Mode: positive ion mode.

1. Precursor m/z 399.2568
70.065 16 C4H8N+
98.098 5 C6H12N+
111.076 8
116.069 12
127.057 6
143.112 14
155.095 7
163.061 5
168.072 5
169.060 5 C7H9N2O3+
181.099 5
183.072 7
183.147 23 C10H19N2O+
228.103 5
229.154 100 C11H21N2O3+ (C8H14N2O2 lost)
230.159 12
249.106 6
266.116 10
283.039 5
290.112 5
320.195 5 C17H26N3O3+ (C2H9NO2 lost)
333.120 5
Best ion formula, uncertain: C19H35N4O5+. tR 134 s.
Possible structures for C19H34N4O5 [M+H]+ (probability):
- 0.22 CCC(C)C(NC(=O)C1CCCN1C(=O)C(NC(=O)C(C)N)C(C)C)C(=O)O
- 0.78 something else

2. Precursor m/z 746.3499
147.113 14 C6H15N2O2+
167.081 11 C8H11N2O2+
217.133 74 C13H17N2O+
218.141 10
226.155 35 C11H20N3O2+
244.163 100 C11H22N3O3+
245.161 19 C10H21N4O3+
259.075 26
261.069 8
292.127 8
342.810 7
356.130 10
391.238 9
411.198 15
475.199 12
486.263 11
488.281 25
489.275 9
503.195 9
682.360 36
683.360 20
746.350 81 precursor
Best ion formula, uncertain: C35H52N7O9S+. A better scan would help confirm this. tR 134 s.
Possible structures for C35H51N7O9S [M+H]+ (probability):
- 0.10 CS(=O)CCC(NC(=O)C1CCC(=O)N1)C(=O)N1CCCC1C(=O)NC(Cc1ccccc1)C(=O)N1CCCC1C(=O)NC(CCCCN)C(=O)O (in silico)
- 0.90 something else

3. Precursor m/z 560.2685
70.063 4
120.082 4
141.101 16
169.097 25 C8H13N2O2+
217.133 9 C13H17N2O+
245.115 100
246.119 8
247.116 4
263.141 3
316.166 8 C17H22N3O3+
392.181 9
489.235 4
[M+H]+ of C27H37N5O8; probably CC(N)C(=O)N1CCCC1C(=O)NC(Cc1ccccc1)C(=O)N1CCCC1C(=O)NC(CCC(=O)O)C(=O)O or a near isomer. Class: Polypeptides. tR 136 s.
Possible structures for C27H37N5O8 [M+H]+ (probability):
- 0.78 CC(N)C(=O)N1CCCC1C(=O)NC(Cc1ccccc1)C(=O)N1CCCC1C(=O)NC(CCC(=O)O)C(=O)O
- 0.22 something else

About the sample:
Sample origin: Pseudomonas aeruginosa
Acquired on: microTOF LC
Extract: ethyl acetate/methanol
Strain: PA14
Genotype: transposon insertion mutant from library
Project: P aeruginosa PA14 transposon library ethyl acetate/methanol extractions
